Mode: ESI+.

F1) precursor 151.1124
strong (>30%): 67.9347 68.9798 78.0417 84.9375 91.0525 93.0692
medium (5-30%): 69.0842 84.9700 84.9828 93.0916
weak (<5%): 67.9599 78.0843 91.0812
Best ion formula, uncertain: C10H15O+. This scan alone may not settle the call. Much of the strong signal is not assigned to this ion. tR 13.9 min.

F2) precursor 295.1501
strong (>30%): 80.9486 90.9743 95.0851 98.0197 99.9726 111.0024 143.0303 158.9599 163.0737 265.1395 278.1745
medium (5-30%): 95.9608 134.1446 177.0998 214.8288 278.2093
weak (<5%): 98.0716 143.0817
Precursor loses CH2O to 265.1395. tR 15.9 min.

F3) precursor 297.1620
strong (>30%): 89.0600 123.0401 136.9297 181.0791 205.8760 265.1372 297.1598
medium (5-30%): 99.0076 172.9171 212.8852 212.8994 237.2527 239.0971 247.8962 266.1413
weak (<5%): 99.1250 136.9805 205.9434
Not annotated. tR 13.4 min.

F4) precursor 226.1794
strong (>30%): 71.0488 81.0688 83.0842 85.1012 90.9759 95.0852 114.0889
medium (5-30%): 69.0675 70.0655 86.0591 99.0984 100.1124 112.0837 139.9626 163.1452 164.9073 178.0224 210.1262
Likely formula C13H23NO2 ([M+H]+, ion C13H24NO2+). Much of the strong signal is not assigned to this ion. tR 15.7 min.

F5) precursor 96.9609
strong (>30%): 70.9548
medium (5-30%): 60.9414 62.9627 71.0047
Likely inorganic or metal-containing ion. tR 16.3 min.

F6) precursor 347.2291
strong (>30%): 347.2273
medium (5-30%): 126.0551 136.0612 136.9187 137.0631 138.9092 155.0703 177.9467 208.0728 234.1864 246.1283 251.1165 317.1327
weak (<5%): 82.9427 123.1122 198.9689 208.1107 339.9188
No annotation. tR 14.9 min.

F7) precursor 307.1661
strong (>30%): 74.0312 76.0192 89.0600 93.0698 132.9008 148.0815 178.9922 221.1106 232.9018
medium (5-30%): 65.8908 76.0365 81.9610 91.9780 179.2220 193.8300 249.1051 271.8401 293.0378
No annotation. tR 15.3 min.

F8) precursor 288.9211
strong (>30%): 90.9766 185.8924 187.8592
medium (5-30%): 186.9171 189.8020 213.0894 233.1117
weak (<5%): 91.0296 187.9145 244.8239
Likely inorganic or metal-containing ion. tR 16.4 min.

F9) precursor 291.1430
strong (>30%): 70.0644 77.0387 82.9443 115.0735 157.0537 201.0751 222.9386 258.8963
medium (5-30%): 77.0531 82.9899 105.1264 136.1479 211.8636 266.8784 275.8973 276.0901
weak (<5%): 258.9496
No confident match or formula. tR 13.2 min.

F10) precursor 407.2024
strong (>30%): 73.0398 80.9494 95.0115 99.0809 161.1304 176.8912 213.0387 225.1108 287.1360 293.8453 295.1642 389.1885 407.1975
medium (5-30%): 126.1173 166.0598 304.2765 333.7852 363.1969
Unknown. tR 13.5 min.

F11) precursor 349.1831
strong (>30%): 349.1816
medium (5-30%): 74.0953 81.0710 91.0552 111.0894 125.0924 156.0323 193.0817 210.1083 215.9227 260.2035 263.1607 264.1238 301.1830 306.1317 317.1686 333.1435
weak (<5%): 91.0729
Best ion formula, uncertain: C18H23F2N4O+. tR 16.5 min.

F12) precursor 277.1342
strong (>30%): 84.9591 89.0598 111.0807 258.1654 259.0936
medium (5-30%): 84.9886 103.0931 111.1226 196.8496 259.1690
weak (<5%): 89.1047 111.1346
No annotation. tR 12.9 min.

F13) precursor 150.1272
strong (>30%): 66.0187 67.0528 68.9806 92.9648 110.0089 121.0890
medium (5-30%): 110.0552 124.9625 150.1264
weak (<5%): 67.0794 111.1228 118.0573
Best ion formula, uncertain: C10H16N+. Much of the strong signal is not assigned to this ion. tR 15.1 min.

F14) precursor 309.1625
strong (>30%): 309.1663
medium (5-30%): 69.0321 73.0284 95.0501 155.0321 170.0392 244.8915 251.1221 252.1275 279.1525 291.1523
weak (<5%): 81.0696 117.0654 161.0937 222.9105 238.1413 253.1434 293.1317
Precursor loses H2O to 291.1523. tR 13.3 min.

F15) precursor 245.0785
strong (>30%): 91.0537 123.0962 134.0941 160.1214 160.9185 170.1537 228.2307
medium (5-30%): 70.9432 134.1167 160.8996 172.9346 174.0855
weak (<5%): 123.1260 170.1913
No annotation. tR 15.5 min.

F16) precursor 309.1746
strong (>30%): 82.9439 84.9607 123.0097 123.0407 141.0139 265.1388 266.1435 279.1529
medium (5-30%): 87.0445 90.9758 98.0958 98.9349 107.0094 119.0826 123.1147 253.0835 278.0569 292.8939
No confident match or formula. tR 16.1 min.

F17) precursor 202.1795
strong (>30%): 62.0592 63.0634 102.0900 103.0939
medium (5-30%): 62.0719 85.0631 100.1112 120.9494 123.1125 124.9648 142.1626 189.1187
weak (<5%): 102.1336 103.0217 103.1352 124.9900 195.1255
The ion is C11H24NO2+. This scan alone may not settle the call. Much of the strong signal is not assigned to this ion. tR 15.1 min.

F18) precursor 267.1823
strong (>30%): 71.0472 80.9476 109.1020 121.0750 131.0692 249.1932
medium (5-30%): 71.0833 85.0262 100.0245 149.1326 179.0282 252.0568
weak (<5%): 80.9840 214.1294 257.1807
Unassigned. tR 17.3 min.

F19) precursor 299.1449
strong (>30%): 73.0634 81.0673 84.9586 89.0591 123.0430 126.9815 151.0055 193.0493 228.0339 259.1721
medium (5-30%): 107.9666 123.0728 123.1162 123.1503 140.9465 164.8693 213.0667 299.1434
No confident match or formula. tR 13.5 min.

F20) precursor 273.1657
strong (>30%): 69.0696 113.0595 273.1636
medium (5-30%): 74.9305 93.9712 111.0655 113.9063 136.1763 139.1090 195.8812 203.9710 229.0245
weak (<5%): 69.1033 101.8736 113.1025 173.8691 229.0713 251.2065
Unknown. tR 15.9 min.

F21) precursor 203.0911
strong (>30%): 81.0711 115.0391 [C5H7O3+ loss of C4H8O2] 129.0174 [C5H5O4+ loss of C4H10O]
medium (5-30%): 99.9269 122.9467 146.1056 146.1278
weak (<5%): 99.9444 119.1031 129.0607
Best ion formula, uncertain: C9H15O5+. tR 14.6 min.
Possible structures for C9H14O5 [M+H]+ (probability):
- diethyl 2-acetylpropanedioate, CCOC(=O)C(C(C)=O)C(=O)OCC, p=0.28
- none of these, p=0.72

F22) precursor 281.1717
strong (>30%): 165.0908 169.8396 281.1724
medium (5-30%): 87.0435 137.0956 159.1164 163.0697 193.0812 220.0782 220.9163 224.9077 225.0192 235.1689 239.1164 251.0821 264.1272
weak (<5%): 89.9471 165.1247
Unassigned. tR 12.9 min.

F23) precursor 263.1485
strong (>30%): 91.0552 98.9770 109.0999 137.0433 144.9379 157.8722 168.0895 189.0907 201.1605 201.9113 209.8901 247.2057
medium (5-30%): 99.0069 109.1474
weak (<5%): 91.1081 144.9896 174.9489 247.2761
No confident match or formula. tR 15.0 min.

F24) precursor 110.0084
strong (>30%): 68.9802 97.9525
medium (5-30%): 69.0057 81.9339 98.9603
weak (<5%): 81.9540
Likely inorganic or metal-containing ion. tR 17.2 min.

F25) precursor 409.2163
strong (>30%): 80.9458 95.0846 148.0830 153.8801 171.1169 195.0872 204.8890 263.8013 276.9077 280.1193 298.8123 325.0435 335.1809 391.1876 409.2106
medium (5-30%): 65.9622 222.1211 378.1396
Unassigned. tR 14.3 min.

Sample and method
Sample origin: Homo sapiens
Instrument: 6540 Q-TOF LC/MS
Time: 16 h
Material: MAIT cells (CD161+ TCR Va7.2+), intracellular extract
Treatment: anti-CD3/CD28 antibodies
Study: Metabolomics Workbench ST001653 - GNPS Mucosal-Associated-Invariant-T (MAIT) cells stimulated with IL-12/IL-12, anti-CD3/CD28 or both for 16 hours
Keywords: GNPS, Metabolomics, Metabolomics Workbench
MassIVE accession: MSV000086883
